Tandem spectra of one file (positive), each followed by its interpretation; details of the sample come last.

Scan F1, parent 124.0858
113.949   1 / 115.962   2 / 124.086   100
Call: Best ion formula, uncertain: C6H10N3+. Possibly formed in the source. RT 774 s.

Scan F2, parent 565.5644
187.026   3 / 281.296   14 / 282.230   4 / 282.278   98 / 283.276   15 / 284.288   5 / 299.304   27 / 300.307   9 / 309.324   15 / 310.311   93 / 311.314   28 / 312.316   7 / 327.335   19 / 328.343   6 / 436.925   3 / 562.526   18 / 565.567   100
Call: Best ion formula, uncertain: C36H73N2O2+. Another ion of the same compound would help confirm this. RT 755 s.

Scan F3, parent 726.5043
86.095   8 / 95.084   3 / 119.083   4 / 125.001   4 / 146.980   52 / 184.071   83 [C9H12O4+•] / 185.067   4 / 188.142   2 / 247.048   3 / 279.265   5 [C19H35O+] / 340.292   3 / 363.286   12 [C23H39O3+] / 388.249   3 / 487.297   3 / 521.457   15 / 522.473   3 / 543.437   18 [C35H59O4+] / 544.441   8 / 585.524   4 [C39H69O3+] / 589.552   5 [C39H73O3+] / 667.432   19 [C37H64O8P+ (C3H9N lost)] / 668.437   11 [C37H65O8P+•] / 685.434   14 / 686.422   6 / 723.493   3 / 724.526   4 / 726.508   100 [C40H73NO8P+ precursor]
Call: Best ion formula, uncertain: C40H73NO8P+. Class: Glycerophospholipids. A better scan would help confirm this. Estimated probability 0.73. RT 766 s.

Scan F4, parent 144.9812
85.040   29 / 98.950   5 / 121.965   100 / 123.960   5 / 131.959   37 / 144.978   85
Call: Likely inorganic or metal-containing ion. A better scan would help confirm this. Estimated probability 0.70. RT 763 s.

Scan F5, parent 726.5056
86.092   2 / 89.059   3 / 117.074   3 / 124.999   3 / 133.098   2 / 146.980   25 / 148.987   3 / 184.072   35 / 185.081   6 / 284.703   3 / 309.305   4 / 337.271   6 / 339.290   3 / 363.295   9 / 364.311   3 / 422.938   2 / 439.315   3 [C22H48O6P+] / 472.260   2 / 486.320   3 / 498.307   3 / 521.451   12 / 522.460   4 / 543.440   11 [C35H59O4+] / 544.438   10 / 589.558   3 / 667.434   13 / 668.433   2 / 685.445   11 / 686.438   7 / 687.448   3 / 705.465   4 / 723.030   2 / 723.555   3 / 723.647   2 / 724.523   5 / 726.503   100 [C38H74NNaO8P+ precursor]
Call: Best ion formula, uncertain: C38H74NNaO8P+. Class: Glycerophospholipids. Another ion of the same compound would help confirm this. Estimated probability 0.88. RT 767 s.

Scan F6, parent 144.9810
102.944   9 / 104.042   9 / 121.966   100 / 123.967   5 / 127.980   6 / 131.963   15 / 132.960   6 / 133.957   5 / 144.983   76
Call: Likely inorganic or metal-containing ion. Estimated probability 0.80. RT 762 s.

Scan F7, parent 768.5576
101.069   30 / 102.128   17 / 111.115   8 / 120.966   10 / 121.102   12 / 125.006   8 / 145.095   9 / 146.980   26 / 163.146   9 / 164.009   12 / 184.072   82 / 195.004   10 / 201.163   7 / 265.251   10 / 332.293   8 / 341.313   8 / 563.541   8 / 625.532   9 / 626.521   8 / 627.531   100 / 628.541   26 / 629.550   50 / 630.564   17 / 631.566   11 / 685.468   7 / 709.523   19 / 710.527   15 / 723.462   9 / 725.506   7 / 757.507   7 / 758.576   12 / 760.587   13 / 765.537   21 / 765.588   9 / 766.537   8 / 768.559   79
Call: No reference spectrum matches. No confident formula. RT 737 s.

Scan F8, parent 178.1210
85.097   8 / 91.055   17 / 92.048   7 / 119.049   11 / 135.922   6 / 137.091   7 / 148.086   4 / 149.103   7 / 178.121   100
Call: Best ion formula, uncertain: C11H16NO+. A better scan would help confirm this. RT 738 s.

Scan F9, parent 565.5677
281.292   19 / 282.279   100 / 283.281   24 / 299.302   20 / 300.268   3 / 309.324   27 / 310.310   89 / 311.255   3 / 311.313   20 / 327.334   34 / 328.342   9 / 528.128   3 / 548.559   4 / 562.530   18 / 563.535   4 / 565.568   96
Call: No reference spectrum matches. Candidate ion formulas, none certain: C36H73N2O2+, score 0.16. RT 753 s.

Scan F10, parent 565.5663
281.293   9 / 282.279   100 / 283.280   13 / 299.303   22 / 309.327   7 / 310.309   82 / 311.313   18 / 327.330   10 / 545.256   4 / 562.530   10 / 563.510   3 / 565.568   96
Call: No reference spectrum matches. Candidate ion formulas, none certain: C36H73N2O2+, score 0.31. RT 752 s.

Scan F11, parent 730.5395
124.999   4 / 146.981   4 / 184.073   100 [C5H15NO4P+] / 185.077   4 / 727.503   10 / 728.510   3 / 730.537   31 [C40H77NO8P+ precursor]
Call: Likely formula C40H76NO8P ([M+H]+, ion C40H77NO8P+). Class: Glycerophospholipids. A better scan would help confirm this. Estimated probability 0.91. RT 773 s.

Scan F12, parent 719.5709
87.043   3 / 184.072   100 [C5H15NO4P+] / 185.077   5 / 719.571   36 [C39H80N2O7P+ precursor]
Call: Likely formula C39H79N2O7P ([M+H]+, ion C39H80N2O7P+). Estimated probability 0.88. RT 750 s.

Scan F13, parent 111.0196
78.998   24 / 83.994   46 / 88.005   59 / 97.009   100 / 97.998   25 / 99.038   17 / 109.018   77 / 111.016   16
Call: Best ion formula, uncertain: C2H8O3P+. A better scan would help confirm this. Some main peaks are unassigned, so the spectrum may be mixed. RT 765 s.

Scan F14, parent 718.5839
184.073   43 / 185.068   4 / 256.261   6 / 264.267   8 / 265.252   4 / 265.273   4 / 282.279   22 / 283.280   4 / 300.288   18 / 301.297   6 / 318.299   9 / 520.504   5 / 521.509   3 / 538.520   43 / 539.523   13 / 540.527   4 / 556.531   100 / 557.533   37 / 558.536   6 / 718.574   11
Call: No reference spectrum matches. Candidate ion formulas, none certain: C39H81N3O6P+, score 0.09. Precursor loses C6H10O5 to 556.531, C6H12O6 to 538.520. RT 744 s.

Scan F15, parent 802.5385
86.095   18 [C5H12N+] / 120.968   3 [C2H2O4P+] / 125.000   5 / 146.980   51 / 166.046   3 / 184.072   52 [C5H15NO4P+] / 311.269   6 / 365.269   4 / 465.233   5 / 467.252   11 [C25H40O6P+] / 489.243   3 / 502.321   5 / 577.532   3 / 597.486   10 [C39H65O4+] / 598.486   5 / 603.536   11 [C42H69NO+•] / 619.468   34 / 620.471   12 / 621.471   4 / 623.518   16 / 625.514   12 / 626.510   3 / 662.602   3 / 743.459   17 [C43H68O8P+ (C3H9N lost)] / 744.469   7 [C43H69O8P+•] / 745.480   4 / 747.493   14 [C43H72O8P+ (C3H5N lost)] / 748.501   4 [C46H71NO5P+ (3 H2O lost)] / 749.524   10 / 798.510   6 / 799.478   3 / 799.528   6 / 799.604   8 / 800.517   8 / 800.660   4 / 802.537   100 [C46H77NO8P+ precursor]
Call: Likely the lipid PC 38:8 (C46H76NO8P, [M+H]+). Estimated probability 0.79. RT 772 s.

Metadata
Source: Mus musculus
Mass spectrometer: Bruker impact HD (Q-TOF)
Time: embryonic day 15.5
Dataset: Maternal and fetal metabolites during MIA (mosue) E15.5
